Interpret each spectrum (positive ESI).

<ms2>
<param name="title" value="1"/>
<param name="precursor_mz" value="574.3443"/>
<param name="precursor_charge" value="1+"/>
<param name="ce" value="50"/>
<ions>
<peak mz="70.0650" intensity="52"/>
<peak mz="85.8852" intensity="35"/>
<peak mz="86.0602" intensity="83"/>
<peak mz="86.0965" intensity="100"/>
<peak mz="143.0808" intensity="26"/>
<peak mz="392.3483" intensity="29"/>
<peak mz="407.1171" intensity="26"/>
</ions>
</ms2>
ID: Ion formula probably C26H48N5O9+. This ion alone may not settle the call. It comes off at 6.5 min.
Assigned peaks: 143.0808 C6H11N2O2+ | 86.0965 C5H12N+ | 86.0602 C4H8NO+ | 70.0650 C4H8N+

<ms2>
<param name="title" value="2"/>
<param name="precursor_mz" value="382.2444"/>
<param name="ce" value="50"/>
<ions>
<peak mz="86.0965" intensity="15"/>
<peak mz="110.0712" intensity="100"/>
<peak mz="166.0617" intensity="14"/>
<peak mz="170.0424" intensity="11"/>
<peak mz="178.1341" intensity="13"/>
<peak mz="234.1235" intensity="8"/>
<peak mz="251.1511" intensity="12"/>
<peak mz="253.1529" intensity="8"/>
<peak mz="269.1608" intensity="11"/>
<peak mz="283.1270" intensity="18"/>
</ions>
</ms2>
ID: [M+H]+ of C18H31N5O4; a weak lead is CCC(C)C(N)C(=O)NC(Cc1cnc[nH]1)C(=O)NC(CC(C)C)C(=O)O or something close to it. The spectrum may be mixed. It comes off at 6.5 min.
Structure candidates for C18H31N5O4 [M+H]+, most likely first: CC(C)CC(N)C(=O)NC(Cc1cnc[nH]1)C(=O)NC(CC(C)C)C(=O)O 15% | CCC(C)C(NC(=O)C(Cc1cnc[nH]1)NC(=O)C(N)CC(C)C)C(=O)O 9% | CCC(C)C(N)C(=O)NC(Cc1cnc[nH]1)C(=O)NC(CC(C)C)C(=O)O 5% | CCC(C)C(N)C(=O)NC(Cc1cnc[nH]1)C(=O)NC(C(=O)O)C(C)CC 4% | something else 67%
Assigned peaks: 283.1270 C11H17N5O4+• | 269.1608 C12H21N4O3+ | 251.1511 C14H21NO3+• | 234.1235 C12H16N3O2+ | 178.1341 C10H16N3+ | 170.0424 C5H6N4O3+• | 166.0617 C7H8N3O2+ | 110.0712 C5H8N3+ | 86.0965 C5H12N+

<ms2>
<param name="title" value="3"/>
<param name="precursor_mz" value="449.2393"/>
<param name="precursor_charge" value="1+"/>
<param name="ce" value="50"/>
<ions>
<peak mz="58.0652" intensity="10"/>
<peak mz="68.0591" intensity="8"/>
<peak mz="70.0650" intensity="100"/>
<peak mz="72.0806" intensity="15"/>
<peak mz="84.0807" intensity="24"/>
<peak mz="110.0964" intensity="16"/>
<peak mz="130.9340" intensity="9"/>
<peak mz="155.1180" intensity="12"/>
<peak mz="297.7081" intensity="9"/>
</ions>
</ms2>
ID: Ion C22H33N4O6+, likely [M+H]+ of C22H32N4O6; structure open. Class: Polypeptides. This scan alone may not settle the call. It comes off at 6.5 min.
Assigned peaks: 155.1180 C8H15N2O+ | 110.0964 C7H12N+ | 84.0807 C5H10N+ | 72.0806 C4H10N+ | 70.0650 C4H8N+ | 58.0652 C3H8N+

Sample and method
Source: Escherichia coli
MS platform: Thermo Orbitrap Exploris 240
Strain: clinical isolate
Time: 2 h
Material: culture supernatant
Dose: 4x MIC
Study: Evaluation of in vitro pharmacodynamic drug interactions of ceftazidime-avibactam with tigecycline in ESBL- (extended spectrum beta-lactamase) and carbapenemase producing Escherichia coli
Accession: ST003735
